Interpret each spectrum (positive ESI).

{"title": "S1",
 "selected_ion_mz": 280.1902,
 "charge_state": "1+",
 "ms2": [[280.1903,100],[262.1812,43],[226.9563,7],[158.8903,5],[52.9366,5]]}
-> The ion is C16H26NO3+. This scan alone may not settle the call. It comes off at 208 s.

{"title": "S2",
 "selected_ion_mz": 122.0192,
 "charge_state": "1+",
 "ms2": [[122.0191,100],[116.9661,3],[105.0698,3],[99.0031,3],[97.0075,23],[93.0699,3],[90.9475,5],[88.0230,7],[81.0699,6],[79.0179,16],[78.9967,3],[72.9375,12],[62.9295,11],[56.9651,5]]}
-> Formula: undetermined. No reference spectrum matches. It comes off at 229 s.

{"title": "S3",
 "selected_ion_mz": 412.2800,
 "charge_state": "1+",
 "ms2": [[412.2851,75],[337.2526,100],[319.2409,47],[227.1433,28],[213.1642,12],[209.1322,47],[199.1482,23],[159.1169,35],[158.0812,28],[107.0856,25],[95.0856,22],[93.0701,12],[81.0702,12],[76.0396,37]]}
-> By mass alone: 159.1169 C12H15+, 158.0812 C7H12NO3+, 76.0396 C2H6NO2+. Formula: undetermined. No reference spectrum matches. It comes off at 270 s.

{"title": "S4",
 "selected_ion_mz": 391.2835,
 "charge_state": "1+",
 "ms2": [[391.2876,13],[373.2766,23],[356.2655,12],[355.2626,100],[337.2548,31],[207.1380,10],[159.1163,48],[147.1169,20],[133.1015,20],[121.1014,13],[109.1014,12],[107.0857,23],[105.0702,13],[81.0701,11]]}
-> Losses from the precursor: 2 H2O to 355.2626. C24H39O4+; most likely C24H38O4 as [M+H]+. No structure assigned. (p = 0.80). It comes off at 284 s.
Possible structures for C24H38O4 [M+H]+ (probability): 9% CC(CCC(=O)O)C1CCC2C3CC(=O)C4CC(O)CCC4(C)C3CCC12C; 5% 3beta,7beta-Dihydroxychol-5-en-24-oic Acid, CC(CCC(=O)O)C1CCC2C3C(O)C=C4CC(O)CCC4(C)C3CCC12C; 86% something else

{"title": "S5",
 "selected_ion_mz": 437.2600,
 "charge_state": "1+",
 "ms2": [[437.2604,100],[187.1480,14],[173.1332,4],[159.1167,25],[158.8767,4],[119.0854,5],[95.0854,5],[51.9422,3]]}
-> By mass alone: 159.1167 C12H15+, 119.0854 C9H11+, 95.0854 C7H11+. Formula: undetermined. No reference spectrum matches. It comes off at 348 s.

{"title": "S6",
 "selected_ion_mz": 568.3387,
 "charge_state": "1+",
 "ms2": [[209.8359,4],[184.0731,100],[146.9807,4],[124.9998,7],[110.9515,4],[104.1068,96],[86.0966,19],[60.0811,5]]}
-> A weak lead: LPC 22:6, C30H50NO7P, [M+H]+. (p = 0.56). It comes off at 365 s.

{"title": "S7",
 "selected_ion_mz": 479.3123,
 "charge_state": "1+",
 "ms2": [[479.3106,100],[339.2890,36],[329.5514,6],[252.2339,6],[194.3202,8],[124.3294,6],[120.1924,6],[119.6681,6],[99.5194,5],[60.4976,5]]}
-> The ion is C29H44NaO4+. Another ion of the same compound would help confirm this. It comes off at 380 s.

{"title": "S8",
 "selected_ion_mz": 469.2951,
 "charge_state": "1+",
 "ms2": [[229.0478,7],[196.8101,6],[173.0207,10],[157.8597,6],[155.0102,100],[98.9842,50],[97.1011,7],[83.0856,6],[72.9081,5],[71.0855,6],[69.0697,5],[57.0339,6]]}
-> By mass alone: 97.1011 C7H13+, 71.0855 C5H11+, 57.0339 C3H5O+. Formula: undetermined. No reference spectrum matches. It comes off at 400 s.

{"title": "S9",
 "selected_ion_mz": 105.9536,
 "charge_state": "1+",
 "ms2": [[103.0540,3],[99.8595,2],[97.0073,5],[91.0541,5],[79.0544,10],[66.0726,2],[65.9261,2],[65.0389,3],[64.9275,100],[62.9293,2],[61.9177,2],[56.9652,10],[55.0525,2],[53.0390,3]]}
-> Likely inorganic or metal-containing ion. (p = 0.80). It comes off at 403 s.

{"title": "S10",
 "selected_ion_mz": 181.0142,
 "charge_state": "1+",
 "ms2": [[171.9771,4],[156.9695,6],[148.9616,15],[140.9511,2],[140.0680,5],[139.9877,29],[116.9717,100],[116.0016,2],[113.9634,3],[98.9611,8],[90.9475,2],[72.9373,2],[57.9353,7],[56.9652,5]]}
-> Likely inorganic or metal-containing ion. (p = 0.80). It comes off at 449 s.

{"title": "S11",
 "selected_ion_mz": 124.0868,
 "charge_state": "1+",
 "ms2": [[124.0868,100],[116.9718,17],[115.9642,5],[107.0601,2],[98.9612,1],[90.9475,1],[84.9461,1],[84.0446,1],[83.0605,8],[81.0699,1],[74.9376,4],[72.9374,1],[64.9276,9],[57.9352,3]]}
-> Losses from the precursor: NH3 to 107.0601. The ion is C6H10N3+. It comes off at 485 s.

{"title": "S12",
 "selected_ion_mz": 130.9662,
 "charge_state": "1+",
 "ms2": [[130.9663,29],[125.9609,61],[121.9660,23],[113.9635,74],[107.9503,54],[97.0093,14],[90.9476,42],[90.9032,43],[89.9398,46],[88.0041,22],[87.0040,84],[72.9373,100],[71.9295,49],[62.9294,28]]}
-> Likely iron adduct ion: FeC2H5NO2+. (p = 0.97). It comes off at 719 s.

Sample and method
Organism or sample type: Rattus norvegicus
Acquired on: Q Exactive
Preparation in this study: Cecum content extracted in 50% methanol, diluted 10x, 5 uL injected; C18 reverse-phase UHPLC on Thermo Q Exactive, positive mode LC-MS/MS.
Sample: extract: 50% MeOH; method: C18 reverse phase, positive mode, Q Exactive; material: cecum; setting: site MI
Title: CMI - SEED - Cecum Metabolomics
Repository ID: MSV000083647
